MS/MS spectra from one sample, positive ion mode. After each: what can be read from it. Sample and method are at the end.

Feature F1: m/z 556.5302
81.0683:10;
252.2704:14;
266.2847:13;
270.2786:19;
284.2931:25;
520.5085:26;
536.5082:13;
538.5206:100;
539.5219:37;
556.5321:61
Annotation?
Likely the lipid Cer 34:0;O3 (C34H69NO4, [M+H]+). RT = 8.2 min.
Fragment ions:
266.2847 = C18H36N+
270.2786 = C17H36NO+
520.5085 = C34H66NO2+
538.5206 = C34H68NO3+
556.5321 = C34H70NO4+ (precursor)

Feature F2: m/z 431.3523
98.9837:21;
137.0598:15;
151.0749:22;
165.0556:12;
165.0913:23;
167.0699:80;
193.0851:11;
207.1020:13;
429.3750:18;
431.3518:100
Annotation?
Ion formula probably C28H47O3+. A better scan would help confirm this. RT = 8.3 min.
Fragment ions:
137.0598 = C8H9O2+
151.0749 = C9H11O2+
165.0913 = C10H13O2+
167.0699 = C9H11O3+
193.0851 = C11H13O3+
207.1020 = C12H15O3+
431.3518 = C28H47O3+ (precursor)

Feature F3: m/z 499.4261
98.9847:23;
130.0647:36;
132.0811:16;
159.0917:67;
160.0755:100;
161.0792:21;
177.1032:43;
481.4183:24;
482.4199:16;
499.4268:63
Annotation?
Low-mass fragments fit 159.0917 C10H11N2+, 132.0811 C9H10N+, 130.0647 C9H8N+. Often a marker: 159.0917 (tryptophan immonium), 130.0647 (indole methylene); isomers are possible. RT = 8.4 min

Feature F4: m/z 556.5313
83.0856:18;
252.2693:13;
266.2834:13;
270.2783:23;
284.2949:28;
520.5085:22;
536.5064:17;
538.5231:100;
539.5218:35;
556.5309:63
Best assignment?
The ion is C34H70NO4+. RT = 8.3 min

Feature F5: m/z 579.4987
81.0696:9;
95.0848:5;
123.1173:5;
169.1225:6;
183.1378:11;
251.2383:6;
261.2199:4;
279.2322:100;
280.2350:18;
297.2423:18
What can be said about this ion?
Candidate ion formulas, none certain: C36H67O5+ (score 0.85, explains 57%). If right, neutral C36H66O5, [M+H]+. Assuming C36H67O5+: fragment formulas: 297.2423 C18H33O3+, 279.2322 C18H31O2+, 183.1378 C11H19O2+, 169.1225 C10H17O2+, 123.1173 C9H15+, 95.0848 C7H11+, 81.0696 C6H9+. RT = 8.2 min

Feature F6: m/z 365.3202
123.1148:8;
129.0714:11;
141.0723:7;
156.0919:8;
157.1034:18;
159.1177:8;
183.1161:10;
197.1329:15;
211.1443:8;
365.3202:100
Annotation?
Ion formula probably C27H41+. A better scan would help confirm this. RT = 8.4 min

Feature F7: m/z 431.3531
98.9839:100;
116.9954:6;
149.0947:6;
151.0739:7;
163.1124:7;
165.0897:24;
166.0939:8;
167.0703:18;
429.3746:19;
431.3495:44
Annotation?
Ion formula probably C28H47O3+. A better scan would help confirm this. Some main peaks are unassigned, so the spectrum may be mixed. RT = 8.4 min

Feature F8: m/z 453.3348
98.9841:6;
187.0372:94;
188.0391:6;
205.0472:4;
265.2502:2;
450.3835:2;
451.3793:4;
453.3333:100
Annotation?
Ion formula probably C28H46NaO3+. RT = 8.3 min.
Fragment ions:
187.0372 = C9H8NaO3+
453.3333 = C28H46NaO3+ (precursor)
Candidates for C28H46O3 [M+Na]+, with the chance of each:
0.11 Cc1c(O)cc2c(c1C=O)OC(C)(CCCC(C)CCCC(C)CCCC(C)C)CC2
0.10 Cc1cc(O)c(C=O)c2c1OC(C)(CCCC(C)CCCC(C)CCCC(C)C)CC2
0.06 CC(=O)c1c(O)ccc2c1OC(C)(CCCC(C)CCCC(C)CCCC(C)C)CC2
0.04 CC(=O)c1cc2c(cc1O)OC(C)(CCCC(C)CCCC(C)CCCC(C)C)CC2
0.69 something else

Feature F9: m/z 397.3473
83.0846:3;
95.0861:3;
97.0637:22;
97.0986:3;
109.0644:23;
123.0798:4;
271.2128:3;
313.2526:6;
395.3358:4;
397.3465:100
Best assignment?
C28H45O+; most likely C28H44O as [M+H]+. No structure assigned. Class: Steroids and steroid derivatives. A better scan would help confirm this. RT = 8.4 min.
Fragment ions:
83.0846 = C6H11+
95.0861 = C7H11+
97.0637 = C6H9O+
109.0644 = C7H9O+
123.0798 = C8H11O+
313.2526 = C22H33O+
397.3465 = C28H45O+ (precursor)
Candidates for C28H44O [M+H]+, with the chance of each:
0.11 CC(C)C(C)C=CC(C)C1CCC2C3CCC4=CC(=O)CCC4(C)C3CCC12C
0.89 something else

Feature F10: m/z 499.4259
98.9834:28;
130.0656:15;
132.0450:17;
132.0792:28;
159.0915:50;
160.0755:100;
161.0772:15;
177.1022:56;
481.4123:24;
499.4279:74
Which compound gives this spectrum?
Likely N-behenoyl-5-hydroxytryptamide, CCCCCCCCCCCCCCCCCCCCCC(=O)NCCc1c[nH]c2ccc(O)cc12 or a close isomer (C32H54N2O2, [M+H]+). Class: Indoles and derivatives. RT = 8.4 min.
Fragment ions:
130.0656 = C9H8N+
132.0450 = C8H6NO+
159.0915 = C10H11N2+
160.0755 = C10H10NO+
177.1022 = C10H13N2O+
499.4279 = C32H55N2O2+ (precursor)
Candidates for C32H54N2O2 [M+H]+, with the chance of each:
0.72 N-behenoyl-5-hydroxytryptamide, CCCCCCCCCCCCCCCCCCCCCC(=O)NCCc1c[nH]c2ccc(O)cc12
0.28 something else

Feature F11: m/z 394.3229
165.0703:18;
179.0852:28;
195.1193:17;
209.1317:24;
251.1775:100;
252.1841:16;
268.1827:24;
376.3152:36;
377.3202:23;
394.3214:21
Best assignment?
Unknown. RT = 8.3 min

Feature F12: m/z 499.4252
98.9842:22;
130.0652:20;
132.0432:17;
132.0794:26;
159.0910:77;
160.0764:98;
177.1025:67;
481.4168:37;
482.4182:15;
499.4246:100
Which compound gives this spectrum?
Low-mass fragments fit 159.0910 C10H11N2+, 130.0652 C9H8N+. Often a marker: 159.0910 (tryptophan immonium), 130.0652 (indole methylene); isomers are possible. RT = 8.4 min

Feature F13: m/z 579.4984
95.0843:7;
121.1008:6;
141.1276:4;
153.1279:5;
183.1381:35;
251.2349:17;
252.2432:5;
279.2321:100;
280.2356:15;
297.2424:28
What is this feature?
Candidate ion formulas, none certain: C36H67O5+ (score 0.83, explains 53%). If right, neutral C36H66O5, [M+H]+. Assuming C36H67O5+: main product ions: 297.2424 C18H33O3+, 279.2321 C18H31O2+, 183.1381 C11H19O2+, 153.1279 C10H17O+, 141.1276 C9H17O+, 121.1008 C9H13+. RT = 8.3 min

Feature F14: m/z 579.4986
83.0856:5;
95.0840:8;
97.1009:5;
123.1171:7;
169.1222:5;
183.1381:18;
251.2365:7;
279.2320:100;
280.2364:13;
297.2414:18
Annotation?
Candidate ion formulas, none certain: C36H67O5+ (score 0.86, explains 63%). If right, neutral C36H66O5, [M+H]+. Assuming C36H67O5+: peaks explained: 297.2414 C18H33O3+, 279.2320 C18H31O2+, 251.2365 C17H31O+, 183.1381 C11H19O2+, 169.1222 C10H17O2+, 123.1171 C9H15+, 97.1009 C7H13+, 83.0856 C6H11+. RT = 8.3 min

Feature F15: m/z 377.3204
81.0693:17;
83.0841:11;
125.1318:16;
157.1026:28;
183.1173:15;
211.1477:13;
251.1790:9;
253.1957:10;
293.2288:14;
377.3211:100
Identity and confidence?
Ion formula probably C28H41+. RT = 8.4 min.
Fragment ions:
81.0693 = C6H9+
125.1318 = C9H17+
183.1173 = C14H15+
211.1477 = C16H19+
251.1790 = C19H23+
253.1957 = C19H25+
377.3211 = C28H41+ (precursor)

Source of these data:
Source: Homo sapiens
Acquired on: maXis
Study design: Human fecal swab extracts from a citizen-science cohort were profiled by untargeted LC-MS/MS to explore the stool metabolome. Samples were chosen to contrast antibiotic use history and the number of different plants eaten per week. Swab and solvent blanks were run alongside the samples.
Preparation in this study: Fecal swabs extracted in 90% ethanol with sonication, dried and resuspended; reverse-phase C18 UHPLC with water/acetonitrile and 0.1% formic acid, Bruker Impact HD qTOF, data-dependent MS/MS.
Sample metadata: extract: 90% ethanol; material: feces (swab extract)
Title: AMG 500 09202016
